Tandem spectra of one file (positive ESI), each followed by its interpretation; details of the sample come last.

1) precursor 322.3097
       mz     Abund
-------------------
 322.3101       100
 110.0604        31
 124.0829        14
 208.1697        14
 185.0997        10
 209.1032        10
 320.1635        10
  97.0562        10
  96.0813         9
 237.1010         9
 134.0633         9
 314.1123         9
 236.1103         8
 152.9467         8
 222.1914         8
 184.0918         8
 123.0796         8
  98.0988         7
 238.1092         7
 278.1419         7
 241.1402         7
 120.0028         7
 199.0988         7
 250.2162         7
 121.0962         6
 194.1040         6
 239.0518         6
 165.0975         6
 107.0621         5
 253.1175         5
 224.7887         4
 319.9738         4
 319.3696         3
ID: Ion formula probably C21H40NO+. RT 657 s.

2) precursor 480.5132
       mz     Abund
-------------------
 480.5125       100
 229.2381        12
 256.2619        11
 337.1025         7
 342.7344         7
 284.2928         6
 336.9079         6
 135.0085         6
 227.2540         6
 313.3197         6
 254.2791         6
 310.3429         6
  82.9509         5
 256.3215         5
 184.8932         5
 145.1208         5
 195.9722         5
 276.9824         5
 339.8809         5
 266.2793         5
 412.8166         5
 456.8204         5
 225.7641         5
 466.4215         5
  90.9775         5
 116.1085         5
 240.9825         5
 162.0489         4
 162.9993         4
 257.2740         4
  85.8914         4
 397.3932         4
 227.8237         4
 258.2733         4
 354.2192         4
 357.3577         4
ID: Ion formula probably C32H66NO+. RT 647 s.

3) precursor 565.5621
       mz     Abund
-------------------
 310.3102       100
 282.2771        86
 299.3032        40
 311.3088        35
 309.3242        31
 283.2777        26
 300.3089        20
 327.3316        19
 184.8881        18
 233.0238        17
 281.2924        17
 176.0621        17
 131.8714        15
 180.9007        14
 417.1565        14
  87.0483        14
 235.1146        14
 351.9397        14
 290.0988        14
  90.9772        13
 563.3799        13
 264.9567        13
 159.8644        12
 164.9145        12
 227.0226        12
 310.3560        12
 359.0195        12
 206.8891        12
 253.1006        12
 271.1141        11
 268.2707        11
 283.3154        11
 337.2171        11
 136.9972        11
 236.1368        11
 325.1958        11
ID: Ion formula probably C36H73N2O2+. A better scan would help confirm this. RT 632 s.

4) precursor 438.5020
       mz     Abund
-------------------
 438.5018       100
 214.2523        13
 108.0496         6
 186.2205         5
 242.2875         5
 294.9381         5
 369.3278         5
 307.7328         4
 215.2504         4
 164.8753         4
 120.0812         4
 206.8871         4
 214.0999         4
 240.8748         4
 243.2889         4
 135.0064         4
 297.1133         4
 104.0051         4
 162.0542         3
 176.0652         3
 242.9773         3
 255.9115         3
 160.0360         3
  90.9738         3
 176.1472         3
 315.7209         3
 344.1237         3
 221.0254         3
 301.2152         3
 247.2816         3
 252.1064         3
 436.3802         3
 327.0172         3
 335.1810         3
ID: Ion formula probably C30H64N+. RT 654 s.

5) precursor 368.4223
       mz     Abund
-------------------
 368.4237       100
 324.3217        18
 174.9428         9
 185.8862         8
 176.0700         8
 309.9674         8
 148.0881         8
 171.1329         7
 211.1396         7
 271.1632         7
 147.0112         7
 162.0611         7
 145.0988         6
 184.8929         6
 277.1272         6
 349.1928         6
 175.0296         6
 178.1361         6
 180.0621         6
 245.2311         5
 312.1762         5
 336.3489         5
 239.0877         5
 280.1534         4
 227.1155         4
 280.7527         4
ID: Ion formula probably C25H54N+. A better scan would help confirm this. RT 632 s.

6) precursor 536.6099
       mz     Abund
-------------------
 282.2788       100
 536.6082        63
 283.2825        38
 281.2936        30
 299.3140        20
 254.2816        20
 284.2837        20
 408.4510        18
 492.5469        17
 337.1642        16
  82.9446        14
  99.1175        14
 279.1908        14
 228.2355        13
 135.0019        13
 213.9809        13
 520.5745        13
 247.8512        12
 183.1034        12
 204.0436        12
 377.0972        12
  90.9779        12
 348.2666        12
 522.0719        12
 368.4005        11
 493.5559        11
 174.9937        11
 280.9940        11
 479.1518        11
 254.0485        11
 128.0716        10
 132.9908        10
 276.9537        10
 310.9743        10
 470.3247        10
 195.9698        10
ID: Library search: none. No confident formula. Small ions: 128.0716 C6H10NO2+, 99.1175 C7H15+. RT 652 s.

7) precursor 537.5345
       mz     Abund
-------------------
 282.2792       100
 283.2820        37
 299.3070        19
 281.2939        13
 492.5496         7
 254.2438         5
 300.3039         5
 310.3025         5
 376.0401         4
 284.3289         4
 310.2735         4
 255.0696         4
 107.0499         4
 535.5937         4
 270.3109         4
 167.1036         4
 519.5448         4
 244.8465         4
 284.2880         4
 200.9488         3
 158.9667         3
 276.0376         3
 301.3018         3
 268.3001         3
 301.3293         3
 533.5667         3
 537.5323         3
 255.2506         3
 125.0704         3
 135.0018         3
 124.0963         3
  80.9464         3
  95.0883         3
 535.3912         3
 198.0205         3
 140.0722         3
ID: C34H69N2O2+; most likely C34H68N2O2 as [M+H]+. No structure assigned. A better scan would help confirm this. RT 637 s.
Peak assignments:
  537.5323 = C34H69N2O2+ (precursor)
  299.3070 = C18H39N2O+
  282.2792 = C18H36NO+
  281.2939 = C18H37N2+
Chance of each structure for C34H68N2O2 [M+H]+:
  N-[2-(hexadecanoylamino)ethyl]hexadecanamide, CCCCCCCCCCCCCCCC(=O)NCCNC(=O)CCCCCCCCCCCCCCC 0.21
  2-hexyl-N-[2-(2-hexyldecanoylamino)ethyl]decanamide, CCCCCCCCC(CCCCCC)C(=O)NCCNC(=O)C(CCCCCC)CCCCCCCC 0.04
  other 0.75

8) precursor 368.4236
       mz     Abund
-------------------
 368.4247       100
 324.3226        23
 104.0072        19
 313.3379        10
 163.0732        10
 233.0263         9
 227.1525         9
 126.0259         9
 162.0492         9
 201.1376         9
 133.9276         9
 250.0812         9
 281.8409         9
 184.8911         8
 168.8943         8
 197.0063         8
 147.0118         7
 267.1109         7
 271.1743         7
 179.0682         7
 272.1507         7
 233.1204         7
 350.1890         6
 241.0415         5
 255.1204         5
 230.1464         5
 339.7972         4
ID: Ion formula probably C25H54N+. A better scan would help confirm this. RT 663 s.

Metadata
Sample origin: Homo sapiens
MS platform: maXis
Material: sputum
Method: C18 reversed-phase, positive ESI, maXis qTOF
Study: Cross Sectional CF Sputum Samples
Accession: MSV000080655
